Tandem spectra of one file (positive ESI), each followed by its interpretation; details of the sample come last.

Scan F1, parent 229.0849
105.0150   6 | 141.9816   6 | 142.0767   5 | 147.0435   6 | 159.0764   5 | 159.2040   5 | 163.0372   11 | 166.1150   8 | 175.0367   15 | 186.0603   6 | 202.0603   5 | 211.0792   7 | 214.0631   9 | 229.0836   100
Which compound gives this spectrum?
Ion formula probably C14H13O3+. Elutes at 654 s.

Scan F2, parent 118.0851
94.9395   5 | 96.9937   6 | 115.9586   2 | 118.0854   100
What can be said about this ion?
The ion is C5H12NO2+. A better scan would help confirm this. Elutes at 656 s.

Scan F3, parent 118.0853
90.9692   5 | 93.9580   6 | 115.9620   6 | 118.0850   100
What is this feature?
The ion is C5H12NO2+. A better scan would help confirm this. Elutes at 658 s.

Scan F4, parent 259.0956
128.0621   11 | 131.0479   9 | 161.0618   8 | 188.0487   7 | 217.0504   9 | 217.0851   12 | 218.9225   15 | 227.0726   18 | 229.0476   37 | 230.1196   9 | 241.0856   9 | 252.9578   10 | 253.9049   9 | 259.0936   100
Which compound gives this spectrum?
Ion formula probably C15H15O4+. Elutes at 658 s.

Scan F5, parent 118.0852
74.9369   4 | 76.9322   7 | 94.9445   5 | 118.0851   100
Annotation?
The ion is C5H12NO2+. A better scan would help confirm this. Elutes at 659 s.

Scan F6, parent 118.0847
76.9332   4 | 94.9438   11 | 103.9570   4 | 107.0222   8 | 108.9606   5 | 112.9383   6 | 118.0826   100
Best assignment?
Likely inorganic or metal-containing ion. A better scan would help confirm this. Estimated probability 0.69. Elutes at 660 s.

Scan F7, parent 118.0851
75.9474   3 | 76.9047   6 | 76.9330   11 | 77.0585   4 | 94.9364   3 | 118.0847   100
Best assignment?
The ion is C5H12NO2+. A better scan would help confirm this. Elutes at 661 s.

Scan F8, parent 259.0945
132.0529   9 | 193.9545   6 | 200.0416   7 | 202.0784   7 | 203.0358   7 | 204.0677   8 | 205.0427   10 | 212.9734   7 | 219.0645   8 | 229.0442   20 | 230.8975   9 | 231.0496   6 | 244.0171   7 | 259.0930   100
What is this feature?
Ion formula probably C15H15O4+. A better scan would help confirm this. Elutes at 670 s.

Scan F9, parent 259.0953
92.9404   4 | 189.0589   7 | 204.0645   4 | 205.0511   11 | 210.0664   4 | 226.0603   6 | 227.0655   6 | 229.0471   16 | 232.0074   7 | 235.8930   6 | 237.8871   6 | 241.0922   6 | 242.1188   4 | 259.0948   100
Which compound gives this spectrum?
The ion is C15H15O4+. A better scan would help confirm this. Elutes at 671 s.

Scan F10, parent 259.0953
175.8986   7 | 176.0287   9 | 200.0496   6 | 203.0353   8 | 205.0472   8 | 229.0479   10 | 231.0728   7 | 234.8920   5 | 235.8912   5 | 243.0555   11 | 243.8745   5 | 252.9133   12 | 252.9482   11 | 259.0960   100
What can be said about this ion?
The ion is C15H15O4+. A better scan would help confirm this. Elutes at 675 s.

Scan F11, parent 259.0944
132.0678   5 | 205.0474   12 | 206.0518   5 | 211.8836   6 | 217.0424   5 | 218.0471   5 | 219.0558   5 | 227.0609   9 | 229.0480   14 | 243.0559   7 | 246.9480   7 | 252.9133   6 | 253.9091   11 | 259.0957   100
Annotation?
The ion is C15H15O4+. A better scan would help confirm this. Elutes at 676 s.

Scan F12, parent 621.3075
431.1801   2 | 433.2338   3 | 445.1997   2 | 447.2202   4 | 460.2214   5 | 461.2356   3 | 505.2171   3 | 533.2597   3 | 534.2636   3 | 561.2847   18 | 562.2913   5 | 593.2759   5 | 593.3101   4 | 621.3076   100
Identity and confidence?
Ion formula probably C37H41N4O5+. A better scan would help confirm this. Estimated probability 0.80. Elutes at 678 s.
Peaks: 621.3076 = C37H41N4O5+ precursor; 593.3101 = C36H41N4O4+ (CO lost); 593.2759 = C35H37N4O5+ (C2H4 lost); 561.2847 = C35H37N4O3+ (C2H4O2 lost); 534.2636 = C35H36NO4+ (C2H5N3O lost); 505.2171 = C31H29N4O3+ (C6H12O2 lost)
Candidates for C37H40N4O5 [M+H]+, with the chance of each: 0.22 C=Cc1c(C)c2cc3nc(c4c5[nH]c(cc6nc(cc1[nH]2)C(C)=C6CC)c(C)c5C(=C)C4(O)C(=O)OC)C(CCC(=O)OCC)C3; 0.78 other

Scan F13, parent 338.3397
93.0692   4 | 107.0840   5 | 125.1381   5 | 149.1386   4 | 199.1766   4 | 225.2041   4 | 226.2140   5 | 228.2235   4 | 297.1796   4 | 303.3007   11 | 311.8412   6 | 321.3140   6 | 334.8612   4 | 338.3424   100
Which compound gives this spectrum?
Ion formula probably C22H44NO+. A better scan would help confirm this. Elutes at 679 s.

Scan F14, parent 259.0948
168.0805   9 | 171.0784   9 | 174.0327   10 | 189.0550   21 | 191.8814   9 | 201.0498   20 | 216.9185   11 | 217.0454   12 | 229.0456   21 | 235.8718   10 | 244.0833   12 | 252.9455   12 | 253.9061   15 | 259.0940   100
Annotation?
The ion is C15H15O4+. A better scan would help confirm this. Elutes at 679 s.

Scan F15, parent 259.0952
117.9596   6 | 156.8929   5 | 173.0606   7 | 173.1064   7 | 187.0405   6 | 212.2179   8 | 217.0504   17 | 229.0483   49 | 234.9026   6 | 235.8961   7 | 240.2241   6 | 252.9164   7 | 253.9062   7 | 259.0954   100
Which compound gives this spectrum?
The ion is C15H15O4+. A better scan would help confirm this. Elutes at 680 s.

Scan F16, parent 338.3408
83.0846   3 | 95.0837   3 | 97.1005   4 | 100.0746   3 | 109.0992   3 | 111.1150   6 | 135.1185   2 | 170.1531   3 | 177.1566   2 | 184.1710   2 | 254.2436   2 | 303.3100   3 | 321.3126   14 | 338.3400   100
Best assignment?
Tentatively the lipid FA 22:1 amide (C22H43NO, [M+H]+). Estimated probability 0.62. Elutes at 680 s.
Peaks: 338.3400 = C22H44NO+ precursor; 321.3126 = C22H41O+ (NH3 lost); 170.1531 = C10H20NO+ (C12H24 lost); 111.1150 = C8H15+; 109.0992 = C8H13+; 100.0746 = C5H10NO+; 97.1005 = C7H13+; 95.0837 = C7H11+; 83.0846 = C6H11+

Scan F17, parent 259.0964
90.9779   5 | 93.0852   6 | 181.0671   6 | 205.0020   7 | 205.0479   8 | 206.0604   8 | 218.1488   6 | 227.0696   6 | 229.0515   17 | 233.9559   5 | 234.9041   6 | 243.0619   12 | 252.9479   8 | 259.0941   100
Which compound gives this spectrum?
Ion formula probably C15H15O4+. Elutes at 681 s.

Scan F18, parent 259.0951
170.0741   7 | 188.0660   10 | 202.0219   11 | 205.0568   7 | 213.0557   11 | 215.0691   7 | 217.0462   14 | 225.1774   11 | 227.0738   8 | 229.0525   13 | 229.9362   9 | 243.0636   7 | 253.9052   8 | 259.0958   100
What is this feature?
The ion is C15H15O4+. A better scan would help confirm this. Elutes at 682 s.

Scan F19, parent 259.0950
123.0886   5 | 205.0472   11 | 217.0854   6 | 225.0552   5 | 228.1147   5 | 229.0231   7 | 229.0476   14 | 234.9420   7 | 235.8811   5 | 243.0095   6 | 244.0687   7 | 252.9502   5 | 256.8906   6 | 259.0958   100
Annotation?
The ion is C15H15O4+. A better scan would help confirm this. Elutes at 683 s.

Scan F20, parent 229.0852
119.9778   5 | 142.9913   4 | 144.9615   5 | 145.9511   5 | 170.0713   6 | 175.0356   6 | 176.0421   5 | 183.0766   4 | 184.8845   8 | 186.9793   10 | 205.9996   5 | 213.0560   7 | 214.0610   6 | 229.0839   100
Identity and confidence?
Ion formula probably C14H13O3+. A better scan would help confirm this. Elutes at 685 s.

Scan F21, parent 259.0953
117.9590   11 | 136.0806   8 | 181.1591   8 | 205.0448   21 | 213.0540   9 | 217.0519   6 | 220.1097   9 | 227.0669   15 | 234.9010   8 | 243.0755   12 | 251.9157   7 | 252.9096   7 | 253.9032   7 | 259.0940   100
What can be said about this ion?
The ion is C15H15O4+. A better scan would help confirm this. Elutes at 685 s.

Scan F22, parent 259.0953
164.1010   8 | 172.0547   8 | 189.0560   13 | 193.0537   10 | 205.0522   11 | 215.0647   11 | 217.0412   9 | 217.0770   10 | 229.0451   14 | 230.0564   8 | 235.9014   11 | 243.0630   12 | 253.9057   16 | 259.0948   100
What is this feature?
The ion is C15H15O4+. A better scan would help confirm this. Elutes at 686 s.

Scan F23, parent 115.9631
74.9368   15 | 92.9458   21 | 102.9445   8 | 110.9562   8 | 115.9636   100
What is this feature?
Likely inorganic or metal-containing ion. A better scan would help confirm this. Estimated probability 0.78. Elutes at 687 s.

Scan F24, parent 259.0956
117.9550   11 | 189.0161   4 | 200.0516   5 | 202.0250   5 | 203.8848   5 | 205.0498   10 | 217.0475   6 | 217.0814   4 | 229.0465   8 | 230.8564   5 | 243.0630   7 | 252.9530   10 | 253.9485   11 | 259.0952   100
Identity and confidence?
The ion is C15H15O4+. A better scan would help confirm this. Elutes at 687 s.

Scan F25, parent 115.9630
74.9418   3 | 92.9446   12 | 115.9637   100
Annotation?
Likely inorganic or metal-containing ion. A better scan would help confirm this. Estimated probability 0.77. Elutes at 688 s.

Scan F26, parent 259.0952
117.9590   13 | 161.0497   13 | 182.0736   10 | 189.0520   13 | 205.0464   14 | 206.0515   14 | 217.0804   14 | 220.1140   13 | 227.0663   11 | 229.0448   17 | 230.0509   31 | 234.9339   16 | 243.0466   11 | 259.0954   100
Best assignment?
The ion is C15H15O4+. A better scan would help confirm this. Some main peaks are unassigned, so the spectrum may be mixed. Elutes at 688 s.

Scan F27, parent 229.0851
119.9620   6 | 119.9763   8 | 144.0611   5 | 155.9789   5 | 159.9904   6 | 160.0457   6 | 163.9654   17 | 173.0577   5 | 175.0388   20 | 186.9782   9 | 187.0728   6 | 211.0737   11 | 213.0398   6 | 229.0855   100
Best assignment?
Ion formula probably C14H13O3+. Elutes at 688 s.

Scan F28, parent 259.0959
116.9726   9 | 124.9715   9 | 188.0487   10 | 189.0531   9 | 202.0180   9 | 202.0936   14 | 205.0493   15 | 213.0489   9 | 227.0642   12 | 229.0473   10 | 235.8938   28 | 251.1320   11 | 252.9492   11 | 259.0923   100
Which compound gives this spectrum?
The ion is C15H15O4+. A better scan would help confirm this. Elutes at 689 s.

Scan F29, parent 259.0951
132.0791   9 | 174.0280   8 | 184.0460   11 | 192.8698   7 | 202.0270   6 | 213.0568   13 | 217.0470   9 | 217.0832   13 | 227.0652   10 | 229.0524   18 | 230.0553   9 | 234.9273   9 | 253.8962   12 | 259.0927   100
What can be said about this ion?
The ion is C15H15O4+. A better scan would help confirm this. Elutes at 690 s.

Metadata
Sample origin: Citrus sinensis
Instrument: maXis 4G
Preparation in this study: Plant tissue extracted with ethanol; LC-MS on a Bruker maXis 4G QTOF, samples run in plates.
Sample: material: Roots; genotype: rootstock: Cleopatra Mandarin; strain: Temple; hlb disease rating: 3.5
Study: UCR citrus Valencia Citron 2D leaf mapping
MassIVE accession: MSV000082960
